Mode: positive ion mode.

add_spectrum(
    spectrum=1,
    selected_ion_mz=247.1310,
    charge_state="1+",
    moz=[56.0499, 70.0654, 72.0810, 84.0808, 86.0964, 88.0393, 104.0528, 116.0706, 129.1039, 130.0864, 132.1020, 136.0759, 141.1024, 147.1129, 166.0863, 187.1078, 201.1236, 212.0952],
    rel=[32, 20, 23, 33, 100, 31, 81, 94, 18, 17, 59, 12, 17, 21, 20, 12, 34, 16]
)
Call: [M+H]+ of C10H18N2O5; a weak lead is Asp-Ile, CCC(C)C(NC(=O)C(N)CC(=O)O)C(=O)O or something close to it. Confidence 0.62. Retention time: 47 s.
Candidates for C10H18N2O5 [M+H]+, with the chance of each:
  Asp-Ile, CCC(C)C(NC(=O)C(N)CC(=O)O)C(=O)O, p=62%
  aspartylleucine, CC(C)CC(NC(=O)C(N)CC(=O)O)C(=O)O, p=11%
  other, p=27%
Peaks:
  56.0499 C3H6N+
  70.0654 C4H8N+
  72.0810 C4H10N+
  84.0808 C5H10N+
  86.0964 C5H12N+
  88.0393 C3H6NO2+
  116.0706 C5H10NO2+
  130.0864 C6H12NO2+
  132.1020 C6H14NO2+
  136.0759 C8H10NO+
  141.1024 C7H13N2O+
  147.1129 C6H15N2O2+
  166.0863 C9H12NO2+ (CH7NO3 lost)
  187.1078 C8H15N2O3+ (C2H4O2 lost)
  201.1236 C9H17N2O3+ (CH2O2 lost)

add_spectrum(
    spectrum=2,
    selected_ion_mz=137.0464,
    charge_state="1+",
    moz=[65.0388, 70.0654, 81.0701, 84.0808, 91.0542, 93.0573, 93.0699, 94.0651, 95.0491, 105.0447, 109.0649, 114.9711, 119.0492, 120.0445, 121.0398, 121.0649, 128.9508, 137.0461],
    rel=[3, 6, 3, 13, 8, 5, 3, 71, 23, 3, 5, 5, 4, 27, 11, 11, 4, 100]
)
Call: Likely formula C5H4N4O ([M+H]+, ion C5H5N4O+). Retention time: 49 s.

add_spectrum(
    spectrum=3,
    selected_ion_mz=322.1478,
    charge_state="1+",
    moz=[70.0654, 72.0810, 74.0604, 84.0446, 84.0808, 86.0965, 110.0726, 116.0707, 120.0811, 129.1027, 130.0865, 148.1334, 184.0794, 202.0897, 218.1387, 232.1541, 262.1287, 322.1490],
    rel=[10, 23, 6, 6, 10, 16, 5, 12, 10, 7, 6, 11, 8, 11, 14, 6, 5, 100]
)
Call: Likely formula C13H24NO8 ([M]+, ion C13H24NO8+). Confidence 0.78. Retention time: 50 s.
Candidates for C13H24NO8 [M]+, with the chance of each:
  C[N+](C)(C)CCOCCOC(=O)CC(O)(CC(=O)O)C(=O)O (in silico), p=15%
  other, p=85%
Peaks:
  70.0654 C4H8N+
  72.0810 C4H10N+
  74.0604 C3H8NO+
  84.0446 C4H6NO+
  84.0808 C5H10N+
  86.0965 C5H12N+
  116.0707 C5H10NO2+
  120.0811 C8H10N+
  130.0865 C6H12NO2+
  148.1334 C7H18NO2+
  218.1387 C10H20NO4+
  232.1541 C11H22NO4+ (C2H2O4 lost)
  262.1287 C11H20NO6+ (C2H4O2 lost)
  322.1490 C13H24NO8+ precursor

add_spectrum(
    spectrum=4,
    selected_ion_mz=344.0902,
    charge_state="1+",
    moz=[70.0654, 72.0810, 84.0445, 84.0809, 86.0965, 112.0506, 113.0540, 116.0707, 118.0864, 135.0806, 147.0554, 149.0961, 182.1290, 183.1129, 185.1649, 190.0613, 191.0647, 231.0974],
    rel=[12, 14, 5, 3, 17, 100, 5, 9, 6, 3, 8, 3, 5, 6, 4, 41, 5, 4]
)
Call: Tentative formulas, best first: C13H18N3O6S+, score 0.26. Small ions: 118.0864 C5H12NO2+, 116.0707 C5H10NO2+, 86.0965 C5H12N+, 72.0810 C4H10N+, 70.0654 C4H8N+. Often a marker: 86.0965 (leucine or isoleucine immonium); isomers are possible. Retention time: 52 s.

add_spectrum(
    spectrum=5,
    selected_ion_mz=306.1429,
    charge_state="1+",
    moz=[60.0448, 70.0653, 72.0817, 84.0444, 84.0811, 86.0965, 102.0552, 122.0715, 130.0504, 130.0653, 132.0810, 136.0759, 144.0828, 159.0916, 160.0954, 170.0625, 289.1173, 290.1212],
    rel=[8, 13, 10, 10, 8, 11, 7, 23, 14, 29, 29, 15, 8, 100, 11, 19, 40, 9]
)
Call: Likely formula C15H19N3O4 ([M+H]+, ion C15H20N3O4+). Confidence 0.75. Retention time: 53 s.
Peaks:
  60.0448 C2H6NO+
  70.0653 C4H8N+
  72.0817 C4H10N+
  84.0444 C4H6NO+
  84.0811 C5H10N+
  86.0965 C5H12N+
  102.0552 C4H8NO2+
  122.0715 C6H8N3+
  130.0504 C5H8NO3+
  130.0653 C9H8N+
  132.0810 C9H10N+
  136.0759 C8H10NO+
  159.0916 C10H11N2+
  289.1173 C15H17N2O4+ (NH3 lost)

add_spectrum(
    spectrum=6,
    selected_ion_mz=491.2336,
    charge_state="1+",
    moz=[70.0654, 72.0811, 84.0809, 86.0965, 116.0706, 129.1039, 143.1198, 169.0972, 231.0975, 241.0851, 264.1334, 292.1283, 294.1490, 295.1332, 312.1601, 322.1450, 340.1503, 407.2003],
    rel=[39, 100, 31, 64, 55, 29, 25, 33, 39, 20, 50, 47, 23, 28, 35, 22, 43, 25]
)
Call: Likely formula C20H34N4O10 ([M+H]+, ion C20H35N4O10+). This scan alone may not settle the call. Confidence 0.83. Retention time: 54 s.
Peaks:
  70.0654 C4H8N+
  72.0811 C4H10N+
  84.0809 C5H10N+
  86.0965 C5H12N+
  116.0706 C5H10NO2+
  169.0972 C8H13N2O2+
  231.0975 C9H15N2O5+
  241.0851 C15H13O3+
  264.1334 C13H18N3O3+
  294.1490 C19H20NO2+
  312.1601 C19H22NO3+
  340.1503 C15H22N3O6+
  407.2003 C17H31N2O9+ (C3H4N2O lost)

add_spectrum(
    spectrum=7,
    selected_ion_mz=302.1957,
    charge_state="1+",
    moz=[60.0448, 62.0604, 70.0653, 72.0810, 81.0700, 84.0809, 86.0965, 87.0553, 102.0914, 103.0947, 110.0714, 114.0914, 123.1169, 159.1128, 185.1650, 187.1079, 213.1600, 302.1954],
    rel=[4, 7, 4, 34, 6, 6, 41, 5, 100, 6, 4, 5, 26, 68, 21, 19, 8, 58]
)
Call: Likely formula C15H27NO5 ([M+H]+, ion C15H28NO5+). Confidence 0.70. Retention time: 55 s.
Peaks:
  60.0448 C2H6NO+
  62.0604 C2H8NO+
  72.0810 C4H10N+
  81.0700 C6H9+
  84.0809 C5H10N+
  86.0965 C5H12N+
  102.0914 C5H12NO+
  114.0914 C6H12NO+
  123.1169 C9H15+
  302.1954 C15H28NO5+ precursor

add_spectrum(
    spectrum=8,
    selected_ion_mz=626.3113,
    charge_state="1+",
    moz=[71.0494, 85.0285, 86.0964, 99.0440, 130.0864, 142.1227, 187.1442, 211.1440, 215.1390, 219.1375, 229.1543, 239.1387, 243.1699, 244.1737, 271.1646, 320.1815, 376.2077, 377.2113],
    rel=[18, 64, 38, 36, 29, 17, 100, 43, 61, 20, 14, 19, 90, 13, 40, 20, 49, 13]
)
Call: Small ions: 86.0964 C5H12N+, 85.0285 C4H5O2+. Often a marker: 86.0964 (leucine or isoleucine immonium); isomers are possible. Retention time: 58 s.

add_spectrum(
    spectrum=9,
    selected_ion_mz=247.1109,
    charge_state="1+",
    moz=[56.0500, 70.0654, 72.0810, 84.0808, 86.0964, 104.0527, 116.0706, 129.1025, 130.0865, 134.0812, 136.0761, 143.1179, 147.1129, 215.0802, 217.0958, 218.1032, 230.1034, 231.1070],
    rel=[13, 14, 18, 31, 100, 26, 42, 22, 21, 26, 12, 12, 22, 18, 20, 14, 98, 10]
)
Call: [M+H]+ of C10H18N2O3S; a weak lead is Methionylproline, CSCCC(N)C(=O)N1CCCC1C(=O)O or something close to it. This scan alone may not settle the call. Confidence 0.55. Retention time: 59 s.
Candidates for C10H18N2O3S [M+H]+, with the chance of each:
  Methionylproline, CSCCC(N)C(=O)N1CCCC1C(=O)O, p=55%
  other, p=45%
Peaks:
  56.0500 C3H6N+
  70.0654 C4H8N+
  72.0810 C4H10N+
  84.0808 C5H10N+
  86.0964 C5H12N+
  104.0527 C4H10NS+
  116.0706 C5H10NO2+
  129.1025 C6H13N2O+
  130.0865 C6H12NO2+
  134.0812 C5H12NO3+
  136.0761 C8H10NO+
  143.1179 C7H15N2O+
  147.1129 C6H15N2O2+ (C4H4OS lost)

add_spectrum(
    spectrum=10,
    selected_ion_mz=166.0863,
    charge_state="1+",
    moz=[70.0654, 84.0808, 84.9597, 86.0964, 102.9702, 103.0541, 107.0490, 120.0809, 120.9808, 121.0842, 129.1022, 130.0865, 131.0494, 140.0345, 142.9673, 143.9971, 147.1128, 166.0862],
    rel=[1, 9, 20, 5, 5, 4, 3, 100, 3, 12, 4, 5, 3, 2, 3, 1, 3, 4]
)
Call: [M+H]+ of C9H11NO2, probably Phenylalanine, NC(Cc1ccccc1)C(=O)O. Class: Carboxylic acids and derivatives. Confidence 0.86. Retention time: 59 s.
Candidates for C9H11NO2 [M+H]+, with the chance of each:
  Phenylalanine, NC(Cc1ccccc1)C(=O)O, p=86%
  other, p=14%
Peaks:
  84.0808 C5H10N+ (C4H2O2 lost)
  120.0809 C8H10N+ phenylalanine immonium
  166.0862 C9H12NO2+ precursor

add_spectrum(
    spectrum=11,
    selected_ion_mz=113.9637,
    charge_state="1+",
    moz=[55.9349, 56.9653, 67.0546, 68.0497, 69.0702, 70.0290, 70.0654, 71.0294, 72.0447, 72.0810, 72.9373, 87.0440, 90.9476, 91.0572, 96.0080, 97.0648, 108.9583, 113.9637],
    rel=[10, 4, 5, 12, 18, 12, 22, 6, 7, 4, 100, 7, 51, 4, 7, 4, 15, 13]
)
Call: Probably not a sample metabolite as such: iron adduct ion, FeC2H4NO+. Confidence 0.97. Retention time: 59 s.

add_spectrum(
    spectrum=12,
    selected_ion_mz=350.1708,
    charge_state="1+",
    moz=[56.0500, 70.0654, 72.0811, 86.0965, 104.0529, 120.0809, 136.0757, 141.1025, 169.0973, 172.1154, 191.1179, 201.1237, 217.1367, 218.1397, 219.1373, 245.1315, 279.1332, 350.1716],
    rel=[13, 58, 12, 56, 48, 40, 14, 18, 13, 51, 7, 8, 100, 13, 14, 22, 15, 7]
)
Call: Likely formula C14H27N3O5S ([M+H]+, ion C14H28N3O5S+). Confidence 0.89. Retention time: 59 s.
Peaks:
  56.0500 C3H6N+
  70.0654 C4H8N+
  72.0811 C4H10N+
  86.0965 C5H12N+
  104.0529 C4H10NS+
  120.0809 C8H10N+
  136.0757 C8H10NO+
  141.1025 C7H13N2O+
  169.0973 C8H13N2O2+
  172.1154 C9H18NS+
  191.1179 C11H15N2O+
  201.1237 C9H17N2O3+
  217.1367 C10H21N2OS+
  245.1315 C11H21N2O2S+
  350.1716 C14H28N3O5S+ precursor

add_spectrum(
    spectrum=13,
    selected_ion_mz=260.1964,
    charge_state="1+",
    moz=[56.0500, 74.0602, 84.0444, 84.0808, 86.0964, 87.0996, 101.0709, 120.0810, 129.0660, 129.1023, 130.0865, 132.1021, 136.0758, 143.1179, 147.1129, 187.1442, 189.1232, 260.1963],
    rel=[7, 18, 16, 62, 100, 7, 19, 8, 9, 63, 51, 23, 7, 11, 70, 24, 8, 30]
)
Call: [M+H]+ of C12H25N3O3; a weak lead is Lysyl-Isoleucine, CCC(C)C(NC(=O)C(N)CCCCN)C(=O)O or something close to it. Confidence 0.63. Retention time: 60 s.
Peaks:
  56.0500 C3H6N+
  74.0602 C3H8NO+
  84.0444 C4H6NO+
  84.0808 C5H10N+
  86.0964 C5H12N+
  101.0709 C4H9N2O+
  120.0810 C8H10N+
  129.0660 C5H9N2O2+
  129.1023 C6H13N2O+
  130.0865 C6H12NO2+
  132.1021 C6H14NO2+
  136.0758 C8H10NO+
  143.1179 C7H15N2O+
  147.1129 C6H15N2O2+
  187.1442 C9H19N2O2+ (C3H7NO lost)
  189.1232 C8H17N2O3+ (C4H9N lost)
  260.1963 C12H26N3O3+ precursor

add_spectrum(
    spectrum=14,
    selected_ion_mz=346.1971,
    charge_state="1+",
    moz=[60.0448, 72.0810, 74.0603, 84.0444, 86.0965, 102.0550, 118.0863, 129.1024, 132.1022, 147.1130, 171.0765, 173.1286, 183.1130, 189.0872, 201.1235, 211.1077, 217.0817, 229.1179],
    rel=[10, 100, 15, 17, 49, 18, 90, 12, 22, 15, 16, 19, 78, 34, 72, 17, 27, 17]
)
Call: [M+H]+ of C15H27N3O6; a weak lead is Glu-Val-Val, CC(C)C(NC(=O)C(NC(=O)C(N)CCC(=O)O)C(C)C)C(=O)O or something close to it. Confidence 0.59. Retention time: 61 s.
Candidates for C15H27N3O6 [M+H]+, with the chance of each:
  Glu-Val-Val, CC(C)C(NC(=O)C(NC(=O)C(N)CCC(=O)O)C(C)C)C(=O)O, p=59%
  other, p=41%
Peaks:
  60.0448 C2H6NO+
  72.0810 C4H10N+
  74.0603 C3H8NO+
  84.0444 C4H6NO+
  86.0965 C5H12N+
  102.0550 C4H8NO2+
  118.0863 C5H12NO2+
  129.1024 C6H13N2O+
  132.1022 C6H14NO2+
  147.1130 C6H15N2O2+
  171.0765 C7H11N2O3+
  173.1286 C8H17N2O2+
  183.1130 C9H15N2O2+
  189.0872 C7H13N2O4+
  201.1235 C9H17N2O3+
  211.1077 C10H15N2O3+
  217.0817 C8H13N2O5+
  229.1179 C10H17N2O4+

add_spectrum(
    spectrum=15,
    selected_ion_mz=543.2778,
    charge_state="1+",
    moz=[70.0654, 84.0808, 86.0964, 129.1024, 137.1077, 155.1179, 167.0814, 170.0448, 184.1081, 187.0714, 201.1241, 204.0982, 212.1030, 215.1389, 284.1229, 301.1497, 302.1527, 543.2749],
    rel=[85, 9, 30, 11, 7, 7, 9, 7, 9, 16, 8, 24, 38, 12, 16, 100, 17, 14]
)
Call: Likely formula C23H38N6O9 ([M+H]+, ion C23H39N6O9+). Confidence 0.89. Retention time: 61 s.
Peaks:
  70.0654 C4H8N+
  84.0808 C5H10N+
  86.0964 C5H12N+
  129.1024 C6H13N2O+
  137.1077 C8H13N2+
  155.1179 C8H15N2O+
  167.0814 C8H11N2O2+
  184.1081 C8H14N3O2+
  201.1241 C9H17N2O3+
  204.0982 C7H14N3O4+
  212.1030 C9H14N3O3+
  215.1389 C10H19N2O3+
  284.1229 C12H18N3O5+
  543.2749 C23H39N6O9+ precursor

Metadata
Source: Mus musculus
Acquired on: Q-Exactive
Study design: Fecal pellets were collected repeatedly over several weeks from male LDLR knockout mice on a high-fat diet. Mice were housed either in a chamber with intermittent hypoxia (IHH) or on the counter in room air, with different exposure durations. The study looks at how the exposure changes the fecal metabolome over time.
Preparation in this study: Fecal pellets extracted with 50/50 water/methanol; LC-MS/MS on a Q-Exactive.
Sample metadata: cage: 12; dose: 4 weeks; latitude and longitude as deposited: 32.84 N, 117.26 W; medium: high-fat diet; material: feces; setting: On counter; extract: 50/50 water/methanol; time: collection 4; genotype: LDLR knockout; treatment: room air control
Title: Mouse Fecal Metabolites
Repository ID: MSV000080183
